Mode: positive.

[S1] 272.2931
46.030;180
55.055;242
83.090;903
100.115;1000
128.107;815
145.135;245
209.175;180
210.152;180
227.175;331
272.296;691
By mass alone: 55.055 C4H7+. It comes off at 63 s.

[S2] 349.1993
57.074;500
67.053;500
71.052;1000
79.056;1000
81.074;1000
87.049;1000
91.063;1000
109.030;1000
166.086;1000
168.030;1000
Best ion formula, uncertain: C20H29O5+. Some main peaks are unassigned, so the spectrum may be mixed. It comes off at 59 s.

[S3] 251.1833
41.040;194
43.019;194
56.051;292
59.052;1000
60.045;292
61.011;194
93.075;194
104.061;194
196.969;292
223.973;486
By mass alone: 60.045 C2H6NO+, 43.019 C2H3O+, 41.040 C3H5+. It comes off at 62 s.

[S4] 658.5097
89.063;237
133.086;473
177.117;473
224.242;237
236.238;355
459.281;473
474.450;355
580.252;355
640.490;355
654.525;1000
Best ion formula, uncertain: C33H72NO11+. The call may need more than this one scan. Some main peaks are unassigned, so the spectrum may be mixed. It comes off at 59 s.

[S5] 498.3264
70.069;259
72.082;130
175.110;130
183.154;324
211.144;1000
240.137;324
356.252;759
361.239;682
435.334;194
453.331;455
By mass alone: 72.082 C4H10N+. It comes off at 61 s.

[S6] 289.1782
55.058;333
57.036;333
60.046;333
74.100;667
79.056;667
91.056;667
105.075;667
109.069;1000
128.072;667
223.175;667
Best ion formula, uncertain: C18H25O3+. The call may need more than this one scan. Some main peaks are unassigned, so the spectrum may be mixed. It comes off at 67 s.

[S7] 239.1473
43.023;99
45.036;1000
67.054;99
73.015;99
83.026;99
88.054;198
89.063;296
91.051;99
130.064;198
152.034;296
No annotation. It comes off at 64 s.

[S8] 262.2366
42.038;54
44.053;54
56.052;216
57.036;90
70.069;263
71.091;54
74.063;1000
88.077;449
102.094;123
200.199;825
Best ion formula, uncertain: C14H32NO3+. The call may need more than this one scan. Some main peaks are unassigned, so the spectrum may be mixed. It comes off at 65 s.

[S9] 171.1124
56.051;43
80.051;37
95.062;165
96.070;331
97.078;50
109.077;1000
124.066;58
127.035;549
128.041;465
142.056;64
C8H15N2O2+; most likely C8H14N2O2 as [M+H]+. No structure assigned. It comes off at 59 s.
Fragment ions: 109.077: C6H9N2+; 97.078: C5H9N2+; 95.062: C5H7N2+; 56.051: C3H6N+

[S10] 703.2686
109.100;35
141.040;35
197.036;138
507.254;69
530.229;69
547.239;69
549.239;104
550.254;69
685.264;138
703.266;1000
Mass differences fit H2O to 685.264. It comes off at 58 s.

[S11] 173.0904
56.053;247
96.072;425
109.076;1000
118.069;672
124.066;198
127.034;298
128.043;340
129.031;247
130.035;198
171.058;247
Mass differences fit CH2O2 + H2O to 109.076. It comes off at 64 s.

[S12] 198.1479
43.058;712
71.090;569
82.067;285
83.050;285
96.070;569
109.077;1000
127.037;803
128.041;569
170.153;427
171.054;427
Ion formula C11H20NO2+; adduct and structure open. Another ion of the same compound would help confirm this. Some main peaks are unassigned, so the spectrum may be mixed. It comes off at 60 s.

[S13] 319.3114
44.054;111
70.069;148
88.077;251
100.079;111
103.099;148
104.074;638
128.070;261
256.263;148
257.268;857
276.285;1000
By mass alone: 103.099 C3H11N4+, 88.077 C4H10NO+. It comes off at 64 s.

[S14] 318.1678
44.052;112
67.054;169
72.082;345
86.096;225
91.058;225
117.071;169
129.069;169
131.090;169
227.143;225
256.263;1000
Best ion formula, uncertain: C12H29ClNO6+. The call may need more than this one scan. The spectrum may be mixed. It comes off at 60 s.

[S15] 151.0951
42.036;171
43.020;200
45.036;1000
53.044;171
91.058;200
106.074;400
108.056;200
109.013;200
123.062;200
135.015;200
Unknown. It comes off at 63 s.

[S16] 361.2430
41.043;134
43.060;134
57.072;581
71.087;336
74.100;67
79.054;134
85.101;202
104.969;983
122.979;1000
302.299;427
By mass alone: 85.101 C6H13+, 71.087 C5H11+. It comes off at 61 s.

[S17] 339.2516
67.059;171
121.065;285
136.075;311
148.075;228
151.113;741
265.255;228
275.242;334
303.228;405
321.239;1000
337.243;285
Mass differences fit C2H2O3 to 265.255. It comes off at 62 s.

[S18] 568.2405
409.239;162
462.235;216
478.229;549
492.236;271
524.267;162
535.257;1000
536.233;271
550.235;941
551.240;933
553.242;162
Mass differences fit H2O to 550.235. It comes off at 67 s.

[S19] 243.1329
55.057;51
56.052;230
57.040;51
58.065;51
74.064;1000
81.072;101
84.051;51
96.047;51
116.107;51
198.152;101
By mass alone: 58.065 C3H8N+. It comes off at 61 s.

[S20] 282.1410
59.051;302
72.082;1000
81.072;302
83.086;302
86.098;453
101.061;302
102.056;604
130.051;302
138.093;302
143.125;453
By mass alone: 102.056 C4H8NO2+, 86.098 C5H12N+, 83.086 C6H11+, 81.072 C6H9+, 72.082 C4H10N+, 59.051 C3H7O+. It comes off at 61 s.

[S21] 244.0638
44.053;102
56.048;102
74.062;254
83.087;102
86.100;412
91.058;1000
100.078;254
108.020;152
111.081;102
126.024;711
Best ion formula, uncertain: C10H14NO4S+. It comes off at 60 s.
Fragment ions: 126.024: C2H8NO3S+; 111.081: C7H11O+; 100.078: C5H10NO+; 91.058: C4H11S+; 83.087: C6H11+
Candidates for C10H13NO4S [M+H]+, with the chance of each: phenylacetyltaurine, O=C(Cc1ccccc1)NCCS(=O)(=O)O 38%; not listed 62%

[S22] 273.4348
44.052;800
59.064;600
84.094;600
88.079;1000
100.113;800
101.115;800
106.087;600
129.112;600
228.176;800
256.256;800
No confident match or formula. It comes off at 65 s.

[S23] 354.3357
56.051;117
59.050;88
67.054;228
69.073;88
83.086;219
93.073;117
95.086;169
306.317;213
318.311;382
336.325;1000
C22H44NO2+; most likely C22H43NO2 as [M+H]+. No structure assigned. It comes off at 59 s.

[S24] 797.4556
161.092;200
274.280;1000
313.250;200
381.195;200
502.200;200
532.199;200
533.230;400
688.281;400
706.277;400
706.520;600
By mass alone: 161.092 C6H13N2O3+. It comes off at 64 s.

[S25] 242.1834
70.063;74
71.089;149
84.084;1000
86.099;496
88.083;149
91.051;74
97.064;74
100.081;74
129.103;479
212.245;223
Not annotated. It comes off at 63 s.

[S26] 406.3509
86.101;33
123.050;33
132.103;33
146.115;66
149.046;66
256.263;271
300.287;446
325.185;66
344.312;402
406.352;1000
Best ion formula, uncertain: C22H48NO5+. The call may need more than this one scan. It comes off at 59 s.

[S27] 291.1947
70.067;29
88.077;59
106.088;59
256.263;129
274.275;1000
By mass alone: 106.088 C4H12NO2+, 88.077 C4H10NO+. It comes off at 64 s.

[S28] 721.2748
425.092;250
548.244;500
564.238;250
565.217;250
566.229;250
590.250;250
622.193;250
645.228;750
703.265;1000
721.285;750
Formula candidates: C35H45O16+, score 0.34. It comes off at 61 s.

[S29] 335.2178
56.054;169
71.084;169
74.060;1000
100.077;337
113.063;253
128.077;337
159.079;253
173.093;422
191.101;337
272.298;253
By mass alone: 74.060 C3H8NO+. It comes off at 63 s.

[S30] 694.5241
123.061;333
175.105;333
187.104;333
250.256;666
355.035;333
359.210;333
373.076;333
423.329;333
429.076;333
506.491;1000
Best ion formula, uncertain: C38H73NNaO8+. Another ion of the same compound would help confirm this. It comes off at 59 s.

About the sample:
Source: Haliotis discus hannai
Acquired on: ABI Sciex 5600 TripleTOF
Material: hepatopancreas
Treatment: 31 °C acute heat for 3 hours
Method: positive ion mode, HILIC
Acclimation: 30 °C for 62 days
Sample metadata: heat exposure: group H exposure to 31°C for 3hours; chromatography: HILIC; Acquity UPLC BEH Amide (100 x 2.1mm, 1.7µm)
Data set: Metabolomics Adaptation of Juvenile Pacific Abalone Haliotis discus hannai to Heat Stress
